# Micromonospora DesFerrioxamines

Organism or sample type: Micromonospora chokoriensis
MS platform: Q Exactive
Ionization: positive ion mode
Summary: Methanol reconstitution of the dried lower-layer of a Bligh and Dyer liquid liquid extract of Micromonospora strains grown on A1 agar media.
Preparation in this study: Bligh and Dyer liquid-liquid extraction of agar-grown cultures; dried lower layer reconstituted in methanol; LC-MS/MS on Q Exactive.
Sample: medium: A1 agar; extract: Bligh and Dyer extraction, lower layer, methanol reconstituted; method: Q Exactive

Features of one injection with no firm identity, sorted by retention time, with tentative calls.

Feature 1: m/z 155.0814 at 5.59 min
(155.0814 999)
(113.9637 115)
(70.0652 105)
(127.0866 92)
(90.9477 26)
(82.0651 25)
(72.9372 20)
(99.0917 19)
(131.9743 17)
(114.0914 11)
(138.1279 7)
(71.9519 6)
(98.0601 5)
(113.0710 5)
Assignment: Ion formula C7H11N2O2+; adduct and structure open. (p = 0.99).
Peak assignments: 70.0652 C4H8N+ (loss of C3H3NO2); 82.0651 C5H8N+ (loss of C2H3NO2); 98.0601 C5H8NO+ (loss of C2H3NO); 99.0917 C5H11N2+ (loss of C2O2); 113.0710 C5H9N2O+ (loss of C2H2O); 127.0866 C6H11N2O+ (loss of CO); 155.0814 C7H11N2O2+ precursor

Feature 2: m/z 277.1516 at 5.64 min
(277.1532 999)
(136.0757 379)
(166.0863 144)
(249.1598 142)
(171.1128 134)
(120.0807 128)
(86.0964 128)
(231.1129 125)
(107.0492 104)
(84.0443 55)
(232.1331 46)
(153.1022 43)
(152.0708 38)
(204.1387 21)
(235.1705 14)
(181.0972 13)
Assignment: Tentative composition C13H22N2NaO3+. Another ion of the same compound would help confirm this. (p = 0.66).
Peak assignments: 84.0443 C4H6NO+; 86.0964 C5H12N+; 107.0492 C7H7O+; 120.0807 C8H10N+; 136.0757 C8H10NO+; 152.0708 C8H10NO2+; 153.1022 C8H13N2O+; 166.0863 C9H12NO2+; 171.1128 C8H15N2O2+; 204.1387 C13H18NO+ (loss of H4NNaO2); 277.1532 C13H22N2NaO3+ precursor

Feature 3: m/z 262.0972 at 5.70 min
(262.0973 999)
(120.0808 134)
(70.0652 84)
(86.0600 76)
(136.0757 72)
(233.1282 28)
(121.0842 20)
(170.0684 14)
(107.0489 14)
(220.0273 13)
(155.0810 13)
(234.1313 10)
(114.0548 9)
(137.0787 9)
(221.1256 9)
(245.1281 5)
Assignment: Fragments with one fitting formula: 136.0757 C8H10NO+, 120.0808 C8H10N+, 86.0600 C4H8NO+, 70.0652 C4H8N+. Possible markers: 136.0757 (tyrosine immonium), 120.0808 (phenylalanine immonium), 70.0652 (proline immonium). Formula: undetermined. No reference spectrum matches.

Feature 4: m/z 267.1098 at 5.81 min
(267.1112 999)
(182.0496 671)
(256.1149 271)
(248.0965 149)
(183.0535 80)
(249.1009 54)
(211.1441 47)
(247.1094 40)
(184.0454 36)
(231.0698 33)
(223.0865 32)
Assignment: Tentatively CSc1nc(NCC=C(C)CO)c2[nH]cnc2n1 (C11H15N5OS, [M+H]+). What was isolated is the M+1 isotope of that ion. (p = 0.67)

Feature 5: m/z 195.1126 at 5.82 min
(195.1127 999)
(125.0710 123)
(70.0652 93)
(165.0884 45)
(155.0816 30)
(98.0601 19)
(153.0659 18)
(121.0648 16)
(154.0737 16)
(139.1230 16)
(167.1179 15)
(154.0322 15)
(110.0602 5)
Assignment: Likely formula C10H14N2O2 ([M+H]+, ion C10H15N2O2+). (p = 0.72).
Peak assignments: 70.0652 C4H8N+; 98.0601 C5H8NO+ (loss of C5H7NO); 110.0602 C6H8NO+ (loss of C4H7NO); 121.0648 C8H9O+ (loss of C2H6N2O); 125.0710 C6H9N2O+ (loss of C4H6O); 139.1230 C8H15N2+ (loss of C2O2); 153.0659 C7H9N2O2+ (loss of C3H6); 154.0737 C7H10N2O2+•; 155.0816 C7H11N2O2+ (loss of C3H4); 167.1179 C9H15N2O+ (loss of CO); 195.1127 C10H15N2O2+ precursor
Structure candidates for C10H14N2O2 [M+H]+, most likely first: O=C1C2CCCN2C(=O)C2CCCN12 (27%); C=CCC1NC(=O)C2CCCN2C1=O (15%); 3,6-bis(prop-2-enyl)piperazine-2,5-dione, C=CCC1NC(=O)C(CC=C)NC1=O (6%); something else (52%)

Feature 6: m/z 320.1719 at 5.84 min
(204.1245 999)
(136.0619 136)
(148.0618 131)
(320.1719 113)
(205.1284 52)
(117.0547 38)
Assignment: Likely formula C15H21N5O3 ([M+H]+, ion C15H22N5O3+). (p = 0.99).
Peak assignments: 136.0619 C5H6N5+; 148.0618 C6H6N5+; 204.1245 C10H14N5+; 320.1719 C15H22N5O3+ precursor
Structure candidates for C15H21N5O3 [M+H]+, most likely first: CC(C)=CCNc1ncnc2c1ncn2C1CC(O)C(CO)O1 (30%); 5  -Deoxy-deoxyzeatin riboside, CC(C)=CCNc1ncnc2c1ncn2C1OC(C)C(O)C1O (4%); something else (66%)

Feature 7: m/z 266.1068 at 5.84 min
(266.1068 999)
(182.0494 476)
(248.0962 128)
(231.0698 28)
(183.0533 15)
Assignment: [M+H]+ of C11H15N5OS, probably CSc1nc(NCC=C(C)CO)c2[nH]cnc2n1. (p = 0.80).
Peak assignments: 182.0494 C6H8N5S+ from *Nc1nc(SC)nc2nc[nH]c12; 231.0698 C11H11N4S+ (loss of H2O + NH3); 248.0962 C11H14N5S+ (loss of H2O); 266.1068 C11H16N5OS+ precursor
Structure candidates for C11H15N5OS [M+H]+, most likely first: CSc1nc(NCC=C(C)CO)c2[nH]cnc2n1 (80%); something else (20%)

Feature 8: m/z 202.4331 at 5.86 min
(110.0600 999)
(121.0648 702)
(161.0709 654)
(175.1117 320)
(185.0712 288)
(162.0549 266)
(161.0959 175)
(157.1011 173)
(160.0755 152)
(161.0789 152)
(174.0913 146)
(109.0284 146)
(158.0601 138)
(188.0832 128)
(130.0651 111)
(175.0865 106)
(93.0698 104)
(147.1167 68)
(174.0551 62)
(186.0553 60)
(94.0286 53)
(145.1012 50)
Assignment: Formula: undetermined. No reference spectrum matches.
